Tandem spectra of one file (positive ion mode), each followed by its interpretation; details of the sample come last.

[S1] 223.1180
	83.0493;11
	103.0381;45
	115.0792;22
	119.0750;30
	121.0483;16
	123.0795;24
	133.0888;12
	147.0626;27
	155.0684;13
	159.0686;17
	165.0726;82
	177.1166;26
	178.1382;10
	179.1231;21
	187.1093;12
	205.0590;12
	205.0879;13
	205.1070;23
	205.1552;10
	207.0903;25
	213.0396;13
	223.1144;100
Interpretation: Neutral losses: H2O to 205.1070. Low-mass fragments fit 103.0381 C4H7O3+. Formula: undetermined. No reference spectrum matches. Eluted at 1.7 min.

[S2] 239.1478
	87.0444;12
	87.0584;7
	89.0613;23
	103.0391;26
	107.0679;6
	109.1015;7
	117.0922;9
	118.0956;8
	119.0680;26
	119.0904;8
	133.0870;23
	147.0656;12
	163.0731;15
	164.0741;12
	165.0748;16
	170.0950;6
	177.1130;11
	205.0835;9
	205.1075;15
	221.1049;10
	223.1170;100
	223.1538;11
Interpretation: Low-mass fragments fit 109.1015 C8H13+. Ranked ion formulas (unconfirmed): C10H23O6+ (score 0.33, explains 46%). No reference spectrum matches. Eluted at 1.7 min.

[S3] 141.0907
	81.0708;4 C6H9+ (C2H4O2 lost)
	82.0383;4
	93.0734;7
	95.0483;8 C6H7O+ (C2H6O lost)
	97.0648;62 C6H9O+ (C2H4O lost)
	99.0787;4
	104.9641;4
	112.0862;4
	113.0958;12 C7H13O+ (CO lost)
	122.0964;6
	123.0792;11 C8H11O+ (H2O lost)
	125.0203;6
	125.0921;2
	126.9623;5
	139.0161;3
	141.0919;100 C8H13O2+ precursor
Interpretation: The ion is C8H13O2+. A better scan would help confirm this. Eluted at 1.7 min.

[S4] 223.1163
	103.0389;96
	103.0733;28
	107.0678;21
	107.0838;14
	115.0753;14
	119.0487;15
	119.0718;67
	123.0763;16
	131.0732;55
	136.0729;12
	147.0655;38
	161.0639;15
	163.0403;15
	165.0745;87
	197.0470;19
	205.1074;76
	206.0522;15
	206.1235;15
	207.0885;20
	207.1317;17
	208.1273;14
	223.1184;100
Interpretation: Tentative composition C9H19O6+. A better scan would help confirm this. Eluted at 1.7 min.

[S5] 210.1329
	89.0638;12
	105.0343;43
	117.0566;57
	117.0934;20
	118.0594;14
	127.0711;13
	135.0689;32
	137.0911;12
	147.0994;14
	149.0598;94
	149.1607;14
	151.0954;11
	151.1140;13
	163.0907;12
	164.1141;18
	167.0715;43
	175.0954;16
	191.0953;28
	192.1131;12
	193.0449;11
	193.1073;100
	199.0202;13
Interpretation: Tentative composition C8H20NO5+. Much of the strong signal is not assigned to this ion. Eluted at 1.8 min.

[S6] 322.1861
	88.0403;3 C3H6NO2+
	104.0683;4
	117.0907;3 C6H13O2+
	118.9408;3
	123.0459;4
	166.1195;3
	172.1338;14 C9H18NO2+ (C5H10O5 lost)
	184.1321;21 C10H18NO2+ (C4H10O5 lost)
	195.0509;3 C6H11O7+ (C8H17N lost)
	198.1516;3
	210.1479;3 C12H20NO2+ (C2H8O5 lost)
	211.0707;3
	219.0290;5
	256.1556;3 C13H22NO4+ (CH6O3 lost)
	276.1803;36 C13H26NO5+ (CH2O2 lost)
	277.0676;3
	277.1912;5
	286.1656;3 C14H24NO5+ (2 H2O lost)
	288.3143;3
	304.1812;7
	305.0570;5
	322.1848;100 C14H28NO7+ precursor
Interpretation: Tentative composition C14H28NO7+. The call may need more than this one scan. Eluted at 1.8 min.

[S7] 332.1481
	97.0640;3
	103.0406;5
	105.0365;3
	125.0249;3
	149.0592;100 C9H9O2+ (C9H13NO3 lost)
	150.0653;8
	151.0411;12
	151.0721;7
	151.0955;3
	169.0484;3
	187.0506;3
	189.0522;3
	222.0303;3
	227.0678;3
	287.1618;5
	295.1512;3
	313.0937;4
	314.0986;4
	315.0602;3
	315.1194;4
	315.1637;4
	330.1989;7
Interpretation: Tentative composition C18H22NO5+. Eluted at 1.9 min.

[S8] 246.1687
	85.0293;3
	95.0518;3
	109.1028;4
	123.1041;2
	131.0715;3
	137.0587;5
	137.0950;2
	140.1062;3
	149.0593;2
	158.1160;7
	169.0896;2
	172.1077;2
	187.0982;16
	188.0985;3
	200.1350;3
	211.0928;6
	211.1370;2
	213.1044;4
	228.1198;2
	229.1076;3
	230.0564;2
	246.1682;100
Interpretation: Tentative composition C12H24NO4+. A better scan would help confirm this. Eluted at 1.9 min.

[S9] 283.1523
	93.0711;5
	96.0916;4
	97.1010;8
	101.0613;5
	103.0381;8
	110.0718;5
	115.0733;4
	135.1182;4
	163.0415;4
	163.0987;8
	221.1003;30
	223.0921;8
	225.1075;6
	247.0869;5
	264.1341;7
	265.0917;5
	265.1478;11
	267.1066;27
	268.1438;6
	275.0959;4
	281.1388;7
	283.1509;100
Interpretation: Tentative composition C15H23O5+. A better scan would help confirm this. Eluted at 2.0 min.

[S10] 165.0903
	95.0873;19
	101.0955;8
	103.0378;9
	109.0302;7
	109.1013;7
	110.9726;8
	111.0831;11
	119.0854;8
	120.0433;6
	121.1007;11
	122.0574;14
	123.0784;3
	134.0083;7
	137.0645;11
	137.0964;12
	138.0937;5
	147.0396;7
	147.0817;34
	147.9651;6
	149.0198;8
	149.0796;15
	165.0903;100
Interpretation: C10H13O2+; most likely C10H12O2 as [M+H]+. No structure assigned. Eluted at 2.0 min.

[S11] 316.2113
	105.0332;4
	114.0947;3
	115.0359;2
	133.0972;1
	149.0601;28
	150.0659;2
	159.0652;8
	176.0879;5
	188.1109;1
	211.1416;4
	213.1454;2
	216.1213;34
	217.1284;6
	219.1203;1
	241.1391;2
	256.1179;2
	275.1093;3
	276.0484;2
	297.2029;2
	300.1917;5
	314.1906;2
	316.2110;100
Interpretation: Ranked ion formulas (unconfirmed): C16H30NO5+ (score 0.51, explains 44%). Under C16H30NO5+: peaks explained: 216.1213 C10H18NO4+, 159.0652 C7H11O4+, 149.0601 C9H9O2+, 105.0332 C7H5O+. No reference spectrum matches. Eluted at 2.0 min.

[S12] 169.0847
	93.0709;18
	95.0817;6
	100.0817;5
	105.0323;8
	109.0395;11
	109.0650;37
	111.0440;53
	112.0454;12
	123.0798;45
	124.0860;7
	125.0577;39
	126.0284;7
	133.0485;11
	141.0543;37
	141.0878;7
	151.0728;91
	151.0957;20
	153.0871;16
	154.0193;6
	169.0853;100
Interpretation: The ion is C9H13O3+. A better scan would help confirm this. Eluted at 2.0 min.

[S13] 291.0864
	104.0676;4
	123.0439;60 C7H7O2+ (C8H8O4 lost)
	124.0477;6
	137.0568;8
	139.0389;100 C7H7O3+ (C8H8O3 lost)
	140.0408;19
	147.0423;8
	151.0430;4
	151.0723;4
	161.0600;12 C10H9O2+ (C5H6O4 lost)
	165.0521;27
	179.0694;9 C10H11O3+ (C5H4O3 lost)
	189.0611;5
	207.0631;16 C11H11O4+ (C4H4O2 lost)
	208.0691;6
	237.1120;6
	244.1525;8
	275.1123;5
	289.0911;8
	289.1373;5
	289.1857;4
	291.0842;79 C15H15O6+ precursor
Interpretation: The ion is C15H15O6+. A better scan would help confirm this. Eluted at 2.1 min.
Ranked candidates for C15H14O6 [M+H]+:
- epicatechin, Oc1cc(O)c2c(c1)OC(c1ccc(O)c(O)c1)C(O)C2, p=0.23
- 3`,4,4`,5,7-Pentahydroxyflavan, Oc1cc(O)c2c(c1)OC(c1ccc(O)c(O)c1)CC2O, p=0.04
- Oc1cc(C2Oc3cccc(O)c3CC2O)cc(O)c1O, p=0.04
- not listed, p=0.69

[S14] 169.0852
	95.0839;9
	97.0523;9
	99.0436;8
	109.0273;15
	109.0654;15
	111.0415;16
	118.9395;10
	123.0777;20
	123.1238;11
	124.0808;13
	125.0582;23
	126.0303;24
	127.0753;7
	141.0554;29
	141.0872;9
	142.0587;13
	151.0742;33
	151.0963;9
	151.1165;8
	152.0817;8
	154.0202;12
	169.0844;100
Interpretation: C9H13O3+; most likely C9H12O3 as [M+H]+. No structure assigned. Eluted at 2.1 min.

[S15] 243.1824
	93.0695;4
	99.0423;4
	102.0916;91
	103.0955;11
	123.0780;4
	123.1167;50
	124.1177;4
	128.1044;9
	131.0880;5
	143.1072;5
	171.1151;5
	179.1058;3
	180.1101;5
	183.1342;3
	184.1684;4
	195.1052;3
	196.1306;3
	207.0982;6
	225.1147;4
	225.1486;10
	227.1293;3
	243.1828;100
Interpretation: Low-mass fragments fit 123.1167 C9H15+. Formula: undetermined. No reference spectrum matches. Eluted at 2.1 min.

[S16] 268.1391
	89.0602;10 C4H9O2+ (C6H13NO5 lost)
	103.0392;100 C4H7O3+ (C6H15NO4 lost)
	103.0720;6
	111.0844;7
	117.0929;6
	133.0849;11 C6H13O3+ (C4H9NO4 lost)
	147.0637;42 C6H11O4+ (C4H11NO3 lost)
	148.1008;5
	163.0941;17
	175.0974;9 C8H15O4+ (C2H7NO3 lost)
	177.0868;7
	205.1097;21
	209.1006;22 C8H17O6+ (C2H5NO lost)
	213.1269;7
	223.2773;5
	233.1023;77 C10H17O6+ (H2O + NH3 lost)
	234.1060;18
	249.1163;6
	249.1468;9
	250.1159;6
	251.1128;56 C10H19O7+ (NH3 lost)
	251.1819;7
Interpretation: C10H22NO7+; most likely C10H18O7 as [M+NH4]+. No structure assigned. Likely class: Carboxylic acids and derivatives. A better scan would help confirm this. Eluted at 2.2 min.

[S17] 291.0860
	123.0440;49 C7H7O2+ (C8H8O4 lost)
	124.0462;5
	139.0389;100 C7H7O3+ (C8H8O3 lost)
	140.0403;2
	147.0446;11 C9H7O2+ (C6H8O4 lost)
	151.0394;3
	161.0575;4
	165.0535;31 C9H9O3+ (C6H6O3 lost)
	166.0579;4
	179.0702;5 C10H11O3+ (C5H4O3 lost)
	189.0511;3
	207.0646;16 C11H11O4+ (C4H4O2 lost)
	208.0730;2
	231.1158;2
	249.0755;4
	289.1261;89
	291.0852;65 C15H15O6+ precursor
Interpretation: [M+H]+ of C15H14O6, probably epicatechin, Oc1cc(O)c2c(c1)OC(c1ccc(O)c(O)c1)C(O)C2. Eluted at 2.2 min.
Ranked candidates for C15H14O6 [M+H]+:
- epicatechin, Oc1cc(O)c2c(c1)OC(c1ccc(O)c(O)c1)C(O)C2, p=0.80
- not listed, p=0.20

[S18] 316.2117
	102.0907;26 C5H12NO+
	103.0392;3 C4H7O3+
	103.0927;3
	105.0322;4 C7H5O+
	123.1168;8 C9H15+ (C7H15NO5 lost)
	128.1057;3 C7H14NO+ (C9H16O4 lost)
	149.0592;34 C9H9O2+ (C7H21NO3 lost)
	150.0623;3
	167.0736;4
	184.1660;2
	197.0817;3
	209.0786;5
	251.0938;3
	263.0907;5
	265.1425;4
	281.1061;4
	281.1454;2
	283.1008;3
	283.1489;3
	299.1449;3
	314.2015;3
	316.2118;100 C16H30NO5+ precursor
Interpretation: Tentative composition C16H30NO5+. A better scan would help confirm this. Eluted at 2.3 min.
Ranked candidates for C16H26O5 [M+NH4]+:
- 13,14-dihydro-15-keto-tetranor Prostaglandin D2, CCCCCC(=O)CCC1C(=O)CC(O)C1CCC(=O)O, p=0.11
- CCCCCC(=O)CCC1C(O)CC(=O)C1CCC(=O)O, p=0.08
- not listed, p=0.81

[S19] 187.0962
	81.0729;6
	85.0547;4
	91.0512;4
	95.0860;12 C7H11+ (C2H4O4 lost)
	111.0459;4
	112.0753;6
	113.0813;4
	123.0802;60 C8H11O+ (CH2O2 + H2O lost)
	124.0858;4
	125.1236;4
	141.0897;9 C8H13O2+ (CH2O2 lost)
	142.0955;4
	151.0762;79 C9H11O2+ (2 H2O lost)
	153.0520;4
	154.0582;4
	157.1555;4
	169.0857;69 C9H13O3+ (H2O lost)
	170.0888;9
	170.1854;4
	171.0688;4
	171.1047;3
	187.0964;100 C9H15O4+ precursor
Interpretation: C9H15O4+; most likely C9H14O4 as [M+H]+. No structure assigned. Eluted at 2.3 min.

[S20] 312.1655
	87.0455;5
	103.0385;100 C4H7O3+
	103.0759;5 C5H11O2+
	119.0683;5
	121.0523;4
	121.0840;6
	133.0839;13
	147.0657;13 C6H11O4+ (C6H15NO4 lost)
	163.0963;8 C7H15O4+ (C5H11NO4 lost)
	165.0732;7
	177.1095;4
	191.0908;67 C8H15O5+ (C4H11NO3 lost)
	192.0968;9
	207.1225;21 C9H19O5+ (C3H7NO3 lost)
	219.1233;14 C10H19O5+ (C2H7NO3 lost)
	235.1155;4 C10H19O6+ (C2H7NO2 lost)
	249.1294;14
	253.1274;29 C10H21O7+ (C2H5NO lost)
	277.1266;14 C12H21O7+ (H2O + NH3 lost)
	293.1605;5
	295.1386;29 C12H23O8+ (NH3 lost)
	297.1923;7
Interpretation: C12H26NO8+; most likely C12H22O8 as [M+NH4]+. No structure assigned. Eluted at 2.4 min.
Ranked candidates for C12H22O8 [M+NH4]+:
- O=CCOCCOCCOCCOCCOCC(=O)O, p=0.30
- CC(=O)OCCOCCOCCOCCOCC(=O)O, p=0.07
- not listed, p=0.63

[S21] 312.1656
	103.0391;58 C4H7O3+
	113.0595;60 C6H9O2+ (C6H17NO6 lost)
	117.0550;10 C5H9O3+ (C7H17NO5 lost)
	119.0685;12
	129.0585;9
	131.0701;19 C6H11O3+ (C6H15NO5 lost)
	147.0655;12 C6H11O4+ (C6H15NO4 lost)
	149.0618;12
	151.0736;8
	165.0763;34 C6H13O5+ (C6H13NO3 lost)
	175.0954;18 C8H15O4+ (C4H11NO4 lost)
	205.1066;12 C9H17O5+ (C3H9NO3 lost)
	219.1222;56 C10H19O5+ (C2H7NO3 lost)
	220.1258;12
	223.1165;26 C9H19O6+ (C3H7NO2 lost)
	249.1320;100 C11H21O6+ (CH5NO2 lost)
	250.1356;23
	277.1309;12
	295.1397;87 C12H23O8+ (NH3 lost)
	296.1428;16
	310.1741;11
	312.1641;28 C12H26NO8+ precursor
Interpretation: C12H26NO8+; most likely C12H22O8 as [M+NH4]+. No structure assigned. A better scan would help confirm this. Eluted at 2.5 min.
Ranked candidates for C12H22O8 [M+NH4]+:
- O=CCOCCOCCOCCOCCOCC(=O)O, p=0.24
- CC(=O)OCCOCCOCCOCCOCC(=O)O, p=0.05
- not listed, p=0.71

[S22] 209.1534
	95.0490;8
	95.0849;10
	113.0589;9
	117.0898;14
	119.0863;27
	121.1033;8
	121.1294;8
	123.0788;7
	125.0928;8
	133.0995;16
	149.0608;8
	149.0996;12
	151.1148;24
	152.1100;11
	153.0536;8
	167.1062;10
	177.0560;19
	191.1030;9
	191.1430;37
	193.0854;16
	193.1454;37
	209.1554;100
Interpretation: Neutral losses: H2O to 191.1430, C3H6 to 167.1062. Low-mass fragments fit 119.0863 C9H11+, 95.0849 C7H11+. Formula: undetermined. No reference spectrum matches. Eluted at 2.6 min.

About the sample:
Mass spectrometer: maXis
Sample: run type: blank
Study: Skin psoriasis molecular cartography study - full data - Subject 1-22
